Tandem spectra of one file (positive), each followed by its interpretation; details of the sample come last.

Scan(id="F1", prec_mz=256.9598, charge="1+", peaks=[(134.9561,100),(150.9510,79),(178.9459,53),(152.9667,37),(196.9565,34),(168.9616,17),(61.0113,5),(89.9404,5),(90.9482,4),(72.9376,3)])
Likely inorganic or metal-containing ion. Estimated probability 0.80. Retention time: 68 s.

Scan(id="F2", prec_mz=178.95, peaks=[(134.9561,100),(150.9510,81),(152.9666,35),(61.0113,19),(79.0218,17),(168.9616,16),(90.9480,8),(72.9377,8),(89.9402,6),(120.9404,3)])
Likely inorganic or metal-containing ion. Estimated probability 0.80. Retention time: 68 s.

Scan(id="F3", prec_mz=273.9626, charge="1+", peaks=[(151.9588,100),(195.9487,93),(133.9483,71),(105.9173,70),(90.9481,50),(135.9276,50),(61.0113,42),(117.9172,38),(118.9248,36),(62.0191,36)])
Likely inorganic or metal-containing ion. Estimated probability 0.80. Retention time: 68 s.

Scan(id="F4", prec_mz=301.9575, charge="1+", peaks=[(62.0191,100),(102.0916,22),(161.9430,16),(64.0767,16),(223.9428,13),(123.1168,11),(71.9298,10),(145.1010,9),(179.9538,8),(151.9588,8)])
Likely inorganic or metal-containing ion. Estimated probability 0.80. Retention time: 68 s.

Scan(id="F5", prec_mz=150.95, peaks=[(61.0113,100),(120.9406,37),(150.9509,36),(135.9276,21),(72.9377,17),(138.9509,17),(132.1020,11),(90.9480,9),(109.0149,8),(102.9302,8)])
Likely inorganic or metal-containing ion. Estimated probability 0.80. Retention time: 69 s.

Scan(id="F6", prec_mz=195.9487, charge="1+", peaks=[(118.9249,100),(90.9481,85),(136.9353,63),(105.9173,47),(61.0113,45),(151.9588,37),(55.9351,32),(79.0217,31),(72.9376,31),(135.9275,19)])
Likely inorganic or metal-containing ion. Estimated probability 0.80. Retention time: 69 s.

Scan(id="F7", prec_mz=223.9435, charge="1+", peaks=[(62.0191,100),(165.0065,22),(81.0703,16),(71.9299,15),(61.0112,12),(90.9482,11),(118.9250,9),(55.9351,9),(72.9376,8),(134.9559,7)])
Likely inorganic or metal-containing ion. Estimated probability 0.80. Retention time: 69 s.

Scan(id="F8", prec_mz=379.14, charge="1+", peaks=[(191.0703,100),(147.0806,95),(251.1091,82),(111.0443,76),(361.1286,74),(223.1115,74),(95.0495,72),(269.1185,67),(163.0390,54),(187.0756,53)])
Small ions: 111.0443 C6H7O2+, 95.0495 C6H7O+. Formula: undetermined. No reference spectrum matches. Retention time: 71 s.

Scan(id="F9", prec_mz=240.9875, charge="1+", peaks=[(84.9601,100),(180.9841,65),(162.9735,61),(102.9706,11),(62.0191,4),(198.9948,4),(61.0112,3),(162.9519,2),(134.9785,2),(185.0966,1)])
Likely inorganic or metal-containing ion. A better scan would help confirm this. Estimated probability 0.78. Retention time: 71 s.

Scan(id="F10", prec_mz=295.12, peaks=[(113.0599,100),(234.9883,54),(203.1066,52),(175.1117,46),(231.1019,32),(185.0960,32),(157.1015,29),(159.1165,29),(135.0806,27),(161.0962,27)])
Small ions: 159.1165 C12H15+, 157.1015 C12H13+, 135.0806 C9H11O+, 113.0599 C6H9O2+. Formula: undetermined. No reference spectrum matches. Retention time: 71 s.

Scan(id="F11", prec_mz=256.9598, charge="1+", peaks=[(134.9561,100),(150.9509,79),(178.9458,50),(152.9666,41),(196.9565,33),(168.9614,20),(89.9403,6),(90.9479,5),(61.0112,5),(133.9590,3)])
Likely inorganic or metal-containing ion. Estimated probability 0.80. Retention time: 71 s.

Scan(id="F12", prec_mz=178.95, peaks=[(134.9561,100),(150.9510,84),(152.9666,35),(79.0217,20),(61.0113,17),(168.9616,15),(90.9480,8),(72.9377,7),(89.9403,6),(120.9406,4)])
Likely inorganic or metal-containing ion. Estimated probability 0.80. Retention time: 72 s.

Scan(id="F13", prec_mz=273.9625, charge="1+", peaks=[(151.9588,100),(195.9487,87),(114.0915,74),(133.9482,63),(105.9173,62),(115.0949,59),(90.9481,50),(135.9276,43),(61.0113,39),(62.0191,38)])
Likely inorganic or metal-containing ion. Estimated probability 0.80. Retention time: 72 s.

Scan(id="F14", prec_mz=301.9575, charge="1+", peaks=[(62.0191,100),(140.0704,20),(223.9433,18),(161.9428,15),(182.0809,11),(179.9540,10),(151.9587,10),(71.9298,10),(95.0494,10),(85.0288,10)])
Likely inorganic or metal-containing ion. Estimated probability 0.80. Retention time: 72 s.

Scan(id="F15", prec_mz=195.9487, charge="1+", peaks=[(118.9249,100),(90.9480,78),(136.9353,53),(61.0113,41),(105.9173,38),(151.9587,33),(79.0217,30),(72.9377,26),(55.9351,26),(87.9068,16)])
Likely inorganic or metal-containing ion. Estimated probability 0.80. Retention time: 72 s.

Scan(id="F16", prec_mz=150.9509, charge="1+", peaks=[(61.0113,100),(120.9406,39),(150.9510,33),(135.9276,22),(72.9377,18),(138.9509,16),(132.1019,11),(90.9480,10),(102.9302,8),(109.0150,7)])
Likely inorganic or metal-containing ion. Estimated probability 0.80. Retention time: 73 s.

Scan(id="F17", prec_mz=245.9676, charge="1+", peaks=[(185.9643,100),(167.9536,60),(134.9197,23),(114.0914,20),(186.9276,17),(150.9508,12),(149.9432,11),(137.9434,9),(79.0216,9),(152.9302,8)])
Likely inorganic or metal-containing ion. Estimated probability 0.80. Retention time: 73 s.

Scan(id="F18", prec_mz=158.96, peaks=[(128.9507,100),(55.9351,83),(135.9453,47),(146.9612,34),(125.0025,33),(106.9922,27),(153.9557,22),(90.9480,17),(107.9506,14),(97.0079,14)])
Likely inorganic or metal-containing ion. Estimated probability 0.80. Retention time: 74 s.

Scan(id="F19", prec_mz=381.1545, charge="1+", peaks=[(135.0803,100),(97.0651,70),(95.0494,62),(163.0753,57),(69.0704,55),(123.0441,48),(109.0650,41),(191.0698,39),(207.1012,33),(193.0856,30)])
Small ions: 123.0441 C7H7O2+, 109.0650 C7H9O+, 97.0651 C6H9O+, 95.0494 C6H7O+, 69.0704 C5H9+. Formula: undetermined. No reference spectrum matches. Retention time: 74 s.

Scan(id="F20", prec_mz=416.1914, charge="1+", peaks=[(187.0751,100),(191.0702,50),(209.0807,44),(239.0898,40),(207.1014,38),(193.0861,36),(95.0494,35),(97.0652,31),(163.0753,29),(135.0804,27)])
Small ions: 135.0804 C9H11O+, 97.0652 C6H9O+, 95.0494 C6H7O+. Formula: undetermined. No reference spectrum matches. Retention time: 74 s.

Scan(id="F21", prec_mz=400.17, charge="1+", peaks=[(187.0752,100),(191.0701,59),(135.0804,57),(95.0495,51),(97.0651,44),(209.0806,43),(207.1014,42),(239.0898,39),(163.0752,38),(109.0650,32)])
Tentative composition C19H27O9+. What was isolated is the M+1 isotope of that ion. Estimated probability 0.59. Retention time: 75 s.

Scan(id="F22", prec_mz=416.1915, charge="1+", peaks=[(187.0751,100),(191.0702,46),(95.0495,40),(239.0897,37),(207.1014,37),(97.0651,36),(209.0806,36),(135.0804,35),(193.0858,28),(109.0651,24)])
Small ions: 135.0804 C9H11O+, 109.0651 C7H9O+, 97.0651 C6H9O+, 95.0495 C6H7O+. Formula: undetermined. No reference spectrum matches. Retention time: 75 s.

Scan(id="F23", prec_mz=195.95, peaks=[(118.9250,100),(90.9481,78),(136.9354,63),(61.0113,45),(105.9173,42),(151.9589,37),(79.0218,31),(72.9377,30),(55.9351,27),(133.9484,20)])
Likely inorganic or metal-containing ion. Estimated probability 0.80. Retention time: 76 s.

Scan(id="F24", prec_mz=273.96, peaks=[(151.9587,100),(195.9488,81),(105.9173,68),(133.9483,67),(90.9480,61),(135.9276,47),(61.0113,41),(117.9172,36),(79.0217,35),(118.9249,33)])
Likely inorganic or metal-containing ion. Estimated probability 0.80. Retention time: 77 s.

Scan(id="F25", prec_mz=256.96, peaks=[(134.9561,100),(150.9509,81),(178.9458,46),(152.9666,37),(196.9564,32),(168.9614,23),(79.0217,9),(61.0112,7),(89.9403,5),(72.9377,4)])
Likely inorganic or metal-containing ion. Estimated probability 0.80. Retention time: 77 s.

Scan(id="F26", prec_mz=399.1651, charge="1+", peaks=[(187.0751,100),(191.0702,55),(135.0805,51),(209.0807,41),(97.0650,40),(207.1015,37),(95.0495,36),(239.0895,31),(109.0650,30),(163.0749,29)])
Small ions: 135.0805 C9H11O+, 109.0650 C7H9O+, 97.0650 C6H9O+, 95.0495 C6H7O+. Formula: undetermined. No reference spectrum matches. Retention time: 78 s.

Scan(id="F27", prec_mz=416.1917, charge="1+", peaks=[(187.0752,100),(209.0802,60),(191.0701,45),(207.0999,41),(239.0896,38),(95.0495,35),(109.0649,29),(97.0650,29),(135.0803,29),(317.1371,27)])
Small ions: 109.0649 C7H9O+, 97.0650 C6H9O+, 95.0495 C6H7O+. Formula: undetermined. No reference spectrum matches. Retention time: 78 s.

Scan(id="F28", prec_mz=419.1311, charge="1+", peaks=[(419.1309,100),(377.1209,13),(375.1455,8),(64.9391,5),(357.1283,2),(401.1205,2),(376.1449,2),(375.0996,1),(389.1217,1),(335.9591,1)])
Formula: undetermined. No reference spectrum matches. Retention time: 80 s.

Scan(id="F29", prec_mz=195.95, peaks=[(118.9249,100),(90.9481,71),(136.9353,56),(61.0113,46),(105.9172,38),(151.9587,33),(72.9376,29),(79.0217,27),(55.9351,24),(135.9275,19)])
Likely inorganic or metal-containing ion. Estimated probability 0.80. Retention time: 81 s.

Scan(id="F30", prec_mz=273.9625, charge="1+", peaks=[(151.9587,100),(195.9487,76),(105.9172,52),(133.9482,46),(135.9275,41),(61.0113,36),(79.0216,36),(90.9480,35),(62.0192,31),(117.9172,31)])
Likely inorganic or metal-containing ion. Estimated probability 0.80. Retention time: 83 s.

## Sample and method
Organism or sample type: Euphorbiaceae
Acquired on: Q-Exactive Plus
Preparation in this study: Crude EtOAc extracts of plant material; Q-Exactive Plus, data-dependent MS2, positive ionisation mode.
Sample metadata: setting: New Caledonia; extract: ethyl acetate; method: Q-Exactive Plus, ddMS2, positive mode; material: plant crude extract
Dataset: New Caledonian Euphorbiaceae part1
Accession: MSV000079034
